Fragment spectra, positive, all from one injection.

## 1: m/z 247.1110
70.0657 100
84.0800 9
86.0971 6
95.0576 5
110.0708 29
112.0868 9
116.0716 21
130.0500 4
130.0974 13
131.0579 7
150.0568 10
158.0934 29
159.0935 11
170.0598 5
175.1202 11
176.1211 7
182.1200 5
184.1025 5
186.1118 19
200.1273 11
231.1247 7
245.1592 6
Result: [M+H]+ of C10H18N2O3S; a weak lead is Prolyl-Methionine, CSCCC(NC(=O)C1CCCN1)C(=O)O or something close to it. Likely class: Carboxylic acids and derivatives. This scan alone may not settle the call. Retention time: 0.4 min.
Candidates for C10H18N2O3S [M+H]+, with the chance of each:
Prolyl-Methionine, CSCCC(NC(=O)C1CCCN1)C(=O)O, p=61%
not listed, p=39%

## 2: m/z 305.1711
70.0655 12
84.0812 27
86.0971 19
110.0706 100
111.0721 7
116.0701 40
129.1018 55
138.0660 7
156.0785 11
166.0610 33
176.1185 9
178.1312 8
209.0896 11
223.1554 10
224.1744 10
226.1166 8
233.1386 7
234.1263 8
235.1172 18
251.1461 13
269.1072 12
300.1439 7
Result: Best ion formula, uncertain: C13H25N2O6+. Another ion of the same compound would help confirm this. Retention time: 0.5 min.

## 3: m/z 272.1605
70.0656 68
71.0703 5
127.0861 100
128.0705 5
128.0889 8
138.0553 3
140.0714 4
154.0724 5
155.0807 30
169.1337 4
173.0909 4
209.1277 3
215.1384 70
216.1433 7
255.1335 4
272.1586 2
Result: Main product ions: 215.1384 C10H19N2O3+, 155.0807 C7H11N2O2+, 127.0861 C6H11N2O+, 70.0656 C4H8N+. [M+H]+ of C12H21N3O4; a weak lead is Gly-Pro-Val, CC(C)C(NC(=O)C1CCCN1C(=O)CN)C(=O)O or something close to it. Likely class: Polypeptides. Retention time: 0.5 min.
Candidates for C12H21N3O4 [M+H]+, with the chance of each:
Gly-Pro-Val, CC(C)C(NC(=O)C1CCCN1C(=O)CN)C(=O)O, p=66%
not listed, p=34%

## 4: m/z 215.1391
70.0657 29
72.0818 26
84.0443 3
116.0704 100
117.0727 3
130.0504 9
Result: Assigned ions: 130.0504 C5H8NO3+, 116.0704 C5H10NO2+, 70.0657 C4H8N+. [M+H]+ of C10H18N2O3; probably Valylproline, CC(C)C(N)C(=O)N1CCCC1C(=O)O or a near isomer. Likely class: Carboxylic acids and derivatives. Retention time: 0.5 min.
Candidates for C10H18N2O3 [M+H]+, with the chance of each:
Valylproline, CC(C)C(N)C(=O)N1CCCC1C(=O)O, p=76%
not listed, p=24%

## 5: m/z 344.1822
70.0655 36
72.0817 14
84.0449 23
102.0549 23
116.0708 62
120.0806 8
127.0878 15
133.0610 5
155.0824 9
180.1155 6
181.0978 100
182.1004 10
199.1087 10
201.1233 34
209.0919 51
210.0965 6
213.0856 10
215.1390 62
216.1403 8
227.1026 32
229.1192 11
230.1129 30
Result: Losses from the precursor: C5H7NO3 to 215.1390. [M+H]+ of C15H25N3O6; a weak lead is Glu-Pro-Val, CC(C)C(NC(=O)C1CCCN1C(=O)C(N)CCC(=O)O)C(=O)O or something close to it. Retention time: 0.5 min.
Candidates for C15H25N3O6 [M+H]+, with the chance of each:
Glu-Pro-Val, CC(C)C(NC(=O)C1CCCN1C(=O)C(N)CCC(=O)O)C(=O)O, p=53%
Glu-Val-Pro, CC(C)C(NC(=O)C(N)CCC(=O)O)C(=O)N1CCCC1C(=O)O, p=4%
not listed, p=43%

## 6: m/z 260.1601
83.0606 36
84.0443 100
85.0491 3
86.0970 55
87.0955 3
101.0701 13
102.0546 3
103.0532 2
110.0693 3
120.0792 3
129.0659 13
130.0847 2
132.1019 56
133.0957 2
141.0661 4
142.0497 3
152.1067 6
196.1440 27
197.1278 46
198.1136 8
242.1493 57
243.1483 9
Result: Losses from the precursor: H2O to 242.1493, CH2O2 + H2O to 196.1440. Fragments: 242.1493 C11H20N3O3+, 197.1278 C10H17N2O2+, 132.1019 C6H14NO2+, 86.0970 C5H12N+, 84.0443 C4H6NO+, 83.0606 C4H7N2+. [M+H]+ of C11H21N3O4; a weak lead is Gln-Leu, CC(C)CC(NC(=O)C(N)CCC(N)=O)C(=O)O or something close to it. Likely class: Carboxylic acids and derivatives. Retention time: 0.6 min.
Candidates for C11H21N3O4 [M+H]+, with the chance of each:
Gln-Leu, CC(C)CC(NC(=O)C(N)CCC(N)=O)C(=O)O, p=55%
Gln-Ile, CCC(C)C(NC(=O)C(N)CCC(N)=O)C(=O)O, p=5%
not listed, p=40%

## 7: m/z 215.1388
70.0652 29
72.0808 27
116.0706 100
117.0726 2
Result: Fragment formulas: 116.0706 C5H10NO2+, 72.0808 C4H10N+, 70.0652 C4H8N+. [M+H]+ of C10H18N2O3; probably Valylproline, CC(C)C(N)C(=O)N1CCCC1C(=O)O or a near isomer. Likely class: Carboxylic acids and derivatives. Retention time: 0.6 min.
Candidates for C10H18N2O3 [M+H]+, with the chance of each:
Valylproline, CC(C)C(N)C(=O)N1CCCC1C(=O)O, p=77%
not listed, p=23%

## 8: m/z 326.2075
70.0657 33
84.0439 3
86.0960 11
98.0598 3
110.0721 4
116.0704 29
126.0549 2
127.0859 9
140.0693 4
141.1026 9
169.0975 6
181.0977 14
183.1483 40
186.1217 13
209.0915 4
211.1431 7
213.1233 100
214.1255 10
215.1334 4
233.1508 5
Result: Main product ions: 213.1233 C10H17N2O3+, 183.1483 C10H19N2O+, 116.0704 C5H10NO2+, 70.0657 C4H8N+. [M+H]+ of C16H27N3O4; a weak lead is Ile-Pro-Pro, CCC(C)C(N)C(=O)N1CCCC1C(=O)N1CCCC1C(=O)O or something close to it. Retention time: 0.7 min.
Candidates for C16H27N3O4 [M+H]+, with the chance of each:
Ile-Pro-Pro, CCC(C)C(N)C(=O)N1CCCC1C(=O)N1CCCC1C(=O)O, p=34%
Leu-Pro-Pro, CC(C)CC(N)C(=O)N1CCCC1C(=O)N1CCCC1C(=O)O, p=30%
not listed, p=36%

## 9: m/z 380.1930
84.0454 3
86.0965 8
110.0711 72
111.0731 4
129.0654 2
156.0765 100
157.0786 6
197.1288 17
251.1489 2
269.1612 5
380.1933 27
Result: Assigned ions: 156.0765 C6H10N3O2+, 110.0711 C5H8N3+. Best ion formula, uncertain: C17H26N5O5+. Retention time: 0.8 min.

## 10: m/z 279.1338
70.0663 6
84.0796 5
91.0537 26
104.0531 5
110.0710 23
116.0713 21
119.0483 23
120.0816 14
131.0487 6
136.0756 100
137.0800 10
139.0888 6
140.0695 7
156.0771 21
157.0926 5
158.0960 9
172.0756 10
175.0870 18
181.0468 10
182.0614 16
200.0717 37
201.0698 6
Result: [M+H]+ of C14H18N2O4; a weak lead is tyrosyl-proline, NC(Cc1ccc(O)cc1)C(=O)N1CCCC1C(=O)O or something close to it. Likely class: Carboxylic acids and derivatives. This scan alone may not settle the call. Retention time: 0.8 min.
Candidates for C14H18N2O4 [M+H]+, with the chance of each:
tyrosyl-proline, NC(Cc1ccc(O)cc1)C(=O)N1CCCC1C(=O)O, p=62%
NC(Cc1ccccc1)C(=O)N1CC(O)CC1C(=O)O, p=4%
not listed, p=34%

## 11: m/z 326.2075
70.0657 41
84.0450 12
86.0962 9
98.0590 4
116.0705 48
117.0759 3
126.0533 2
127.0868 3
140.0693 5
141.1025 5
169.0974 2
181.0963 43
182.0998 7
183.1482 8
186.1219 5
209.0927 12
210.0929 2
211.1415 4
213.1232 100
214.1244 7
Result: Main product ions: 213.1232 C10H17N2O3+, 116.0705 C5H10NO2+. [M+H]+ of C16H27N3O4; a weak lead is Ile-Pro-Pro, CCC(C)C(N)C(=O)N1CCCC1C(=O)N1CCCC1C(=O)O or something close to it. Retention time: 0.8 min.
Candidates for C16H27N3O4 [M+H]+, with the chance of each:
Ile-Pro-Pro, CCC(C)C(N)C(=O)N1CCCC1C(=O)N1CCCC1C(=O)O, p=34%
Leu-Pro-Pro, CC(C)CC(N)C(=O)N1CCCC1C(=O)N1CCCC1C(=O)O, p=30%
not listed, p=36%

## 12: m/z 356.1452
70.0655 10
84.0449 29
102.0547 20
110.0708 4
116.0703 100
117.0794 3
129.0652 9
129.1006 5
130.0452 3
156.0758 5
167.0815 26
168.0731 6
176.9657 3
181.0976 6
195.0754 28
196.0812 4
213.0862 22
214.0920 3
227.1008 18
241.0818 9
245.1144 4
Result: Peaks explained: 213.0862 C9H13N2O4+, 195.0754 C9H11N2O3+, 167.0815 C8H11N2O2+, 116.0703 C5H10NO2+, 102.0547 C4H8NO2+, 84.0449 C4H6NO+. Ion C15H22N3O7+, likely [M+H]+ of C15H21N3O7; structure open. Retention time: 0.8 min.
Candidates, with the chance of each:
Glu-Glu-Pro, NC(CCC(=O)O)C(=O)NC(CCC(=O)O)C(=O)N1CCCC1C(=O)O as [M+H-H2O]+, p=18%
O=C(O)CCC(NC(=O)C1CCC(=O)N1)C(=O)N1CCCC1C(=O)O as [M+H]+ (in silico), p=13%
not listed, p=69%

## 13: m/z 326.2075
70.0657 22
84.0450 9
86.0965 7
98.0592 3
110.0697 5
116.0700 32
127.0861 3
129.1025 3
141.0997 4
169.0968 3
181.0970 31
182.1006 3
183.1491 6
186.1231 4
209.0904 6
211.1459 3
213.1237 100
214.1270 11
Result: Main product ions: 213.1237 C10H17N2O3+, 181.0970 C9H13N2O2+, 116.0700 C5H10NO2+, 86.0965 C5H12N+, 84.0450 C4H6NO+, 70.0657 C4H8N+. [M+H]+ of C16H27N3O4; a weak lead is Ile-Pro-Pro, CCC(C)C(N)C(=O)N1CCCC1C(=O)N1CCCC1C(=O)O or something close to it. Likely class: Polypeptides. Retention time: 0.8 min.
Candidates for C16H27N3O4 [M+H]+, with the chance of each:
Ile-Pro-Pro, CCC(C)C(N)C(=O)N1CCCC1C(=O)N1CCCC1C(=O)O, p=34%
Leu-Pro-Pro, CC(C)CC(N)C(=O)N1CCCC1C(=O)N1CCCC1C(=O)O, p=30%
not listed, p=36%

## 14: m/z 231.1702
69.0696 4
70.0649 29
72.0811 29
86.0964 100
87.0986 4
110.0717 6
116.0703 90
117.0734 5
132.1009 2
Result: Fragment formulas: 116.0703 C5H10NO2+, 86.0964 C5H12N+, 72.0811 C4H10N+, 70.0649 C4H8N+. [M+H]+ of C11H22N2O3; a weak lead is H-Ile-Val-OH, CCC(C)C(N)C(=O)NC(C(=O)O)C(C)C or something close to it. Likely class: Carboxylic acids and derivatives. Retention time: 0.9 min.
Candidates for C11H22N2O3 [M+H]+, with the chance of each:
H-Ile-Val-OH, CCC(C)C(N)C(=O)NC(C(=O)O)C(C)C, p=11%
Leucylvaline, CC(C)CC(N)C(=O)NC(C(=O)O)C(C)C, p=9%
not listed, p=80%

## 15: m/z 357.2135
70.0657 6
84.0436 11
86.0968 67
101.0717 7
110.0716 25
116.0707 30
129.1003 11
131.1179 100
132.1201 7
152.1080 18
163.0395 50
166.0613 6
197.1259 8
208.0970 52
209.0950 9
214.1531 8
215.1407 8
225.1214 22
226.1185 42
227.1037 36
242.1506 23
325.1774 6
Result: Fragment formulas: 226.1185 C10H16N3O3+, 208.0970 C11H14NO3+, 163.0395 C9H7O3+, 131.1179 C6H15N2O+, 116.0707 C5H10NO2+, 86.0968 C5H12N+. [M+H]+ of C16H28N4O5; a weak lead is Ile-Gln-Pro, CCC(C)C(N)C(=O)NC(CCC(N)=O)C(=O)N1CCCC1C(=O)O or something close to it. Likely class: Carboxylic acids and derivatives. Retention time: 1.0 min.

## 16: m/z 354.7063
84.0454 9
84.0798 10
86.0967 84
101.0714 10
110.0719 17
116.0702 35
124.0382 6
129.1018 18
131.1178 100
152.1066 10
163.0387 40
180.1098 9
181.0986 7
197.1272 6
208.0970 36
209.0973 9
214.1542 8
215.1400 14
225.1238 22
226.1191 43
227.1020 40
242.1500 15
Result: Fragments with one fitting formula: 131.1178 C6H15N2O+, 116.0702 C5H10NO2+, 86.0967 C5H12N+. Commonly read as 86.0967 (leucine or isoleucine immonium), though other structures fit. No confident formula. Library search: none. Retention time: 1.0 min.

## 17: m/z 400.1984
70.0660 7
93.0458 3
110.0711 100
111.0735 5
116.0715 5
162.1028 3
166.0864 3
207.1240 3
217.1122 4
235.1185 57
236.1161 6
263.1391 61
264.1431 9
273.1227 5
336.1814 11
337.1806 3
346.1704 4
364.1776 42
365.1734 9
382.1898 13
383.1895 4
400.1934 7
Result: Losses from the precursor: 2 H2O to 364.1776, CH2O2 + H2O to 336.1814. Main product ions: 364.1776 C20H22N5O2+, 263.1391 C14H19N2O3+, 235.1185 C11H15N4O2+, 110.0711 C5H8N3+. [M+H]+ of C20H25N5O4; probably NC(Cc1cnc[nH]1)C(=O)N1CCCC1C(=O)NC(Cc1ccccc1)C(=O)O or a near isomer. Likely class: Polypeptides. Retention time: 1.0 min.
Candidates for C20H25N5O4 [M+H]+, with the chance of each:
NC(Cc1cnc[nH]1)C(=O)N1CCCC1C(=O)NC(Cc1ccccc1)C(=O)O, p=77%
not listed, p=23%

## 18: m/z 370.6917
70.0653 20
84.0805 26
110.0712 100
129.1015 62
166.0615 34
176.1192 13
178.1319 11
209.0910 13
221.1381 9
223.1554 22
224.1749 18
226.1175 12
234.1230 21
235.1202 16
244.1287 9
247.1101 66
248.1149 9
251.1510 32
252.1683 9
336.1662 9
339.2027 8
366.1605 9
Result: Fragments with one fitting formula: 110.0712 C5H8N3+, 84.0805 C5H10N+, 70.0653 C4H8N+. Commonly read as 110.0712 (histidine immonium), 84.0805 (lysine or pipecolate immonium), 70.0653 (proline immonium), though other structures fit. No confident formula. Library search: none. Retention time: 1.1 min.

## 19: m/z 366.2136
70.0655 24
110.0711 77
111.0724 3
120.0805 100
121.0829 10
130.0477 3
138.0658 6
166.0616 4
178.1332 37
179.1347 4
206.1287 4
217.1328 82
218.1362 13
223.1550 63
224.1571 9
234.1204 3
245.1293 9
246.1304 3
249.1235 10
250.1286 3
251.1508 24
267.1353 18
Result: Main product ions: 217.1328 C13H17N2O+, 120.0805 C8H10N+, 110.0711 C5H8N3+. Best ion formula, uncertain: C17H28N5O4+. Retention time: 1.3 min.
Candidates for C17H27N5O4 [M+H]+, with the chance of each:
CCC(C)C(NC(=O)C(N)Cc1cnc[nH]1)C(=O)N1CCCC1C(=O)O, p=10%
CC(C)CC(NC(=O)C(N)Cc1cnc[nH]1)C(=O)N1CCCC1C(=O)O, p=9%
CCC(C)C(N)C(=O)NC(Cc1cnc[nH]1)C(=O)N1CCCC1C(=O)O, p=9%
CC(C)CC(NC(=O)C(Cc1cnc[nH]1)NC(=O)C1CCCN1)C(=O)O, p=7%
CC(C)CC(N)C(=O)NC(Cc1cnc[nH]1)C(=O)N1CCCC1C(=O)O, p=5%
not listed, p=60%

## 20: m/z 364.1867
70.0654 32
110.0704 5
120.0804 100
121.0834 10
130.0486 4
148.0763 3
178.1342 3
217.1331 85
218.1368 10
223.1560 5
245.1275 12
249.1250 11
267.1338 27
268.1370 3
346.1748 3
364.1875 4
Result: Assigned ions: 267.1338 C13H19N2O4+, 245.1275 C14H17N2O2+, 217.1331 C13H17N2O+, 120.0804 C8H10N+, 110.0704 C5H8N3+, 70.0654 C4H8N+. [M+H]+ of C18H25N3O5; a weak lead is Pro-Phe-Thr, CC(O)C(NC(=O)C(Cc1ccccc1)NC(=O)C1CCCN1)C(=O)O or something close to it. Retention time: 1.3 min.
Candidates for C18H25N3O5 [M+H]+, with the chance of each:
Pro-Phe-Thr, CC(O)C(NC(=O)C(Cc1ccccc1)NC(=O)C1CCCN1)C(=O)O, p=38%
not listed, p=62%

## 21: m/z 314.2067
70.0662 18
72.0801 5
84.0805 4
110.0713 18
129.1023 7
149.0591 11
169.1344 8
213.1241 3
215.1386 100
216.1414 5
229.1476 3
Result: Main product ions: 215.1386 C10H19N2O3+, 110.0713 C5H8N3+. [M+H]+ of C15H27N3O4; a weak lead is Val-Pro-Val, CC(C)C(N)C(=O)N1CCCC1C(=O)NC(C(=O)O)C(C)C or something close to it. Retention time: 1.3 min.
Candidates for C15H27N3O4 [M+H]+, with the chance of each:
Val-Pro-Val, CC(C)C(N)C(=O)N1CCCC1C(=O)NC(C(=O)O)C(C)C, p=54%
not listed, p=46%

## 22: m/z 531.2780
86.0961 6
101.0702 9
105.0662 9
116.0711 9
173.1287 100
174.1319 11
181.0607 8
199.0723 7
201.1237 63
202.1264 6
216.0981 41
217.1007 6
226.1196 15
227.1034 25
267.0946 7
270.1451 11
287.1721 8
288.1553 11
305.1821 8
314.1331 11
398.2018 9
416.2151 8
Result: Fragments with one fitting formula: 173.1287 C8H17N2O2+, 105.0662 C3H9N2O2+, 101.0702 C4H9N2O+. No confident formula. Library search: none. Retention time: 1.4 min.

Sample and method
Source given for the study: food metagenome
Instrument: maXis
This injection: material: food; method: C18 reverse phase, positive ESI, maXis Impact HD; extract: ethanol-water
Project: GFOP - Food - Plate1-26;28
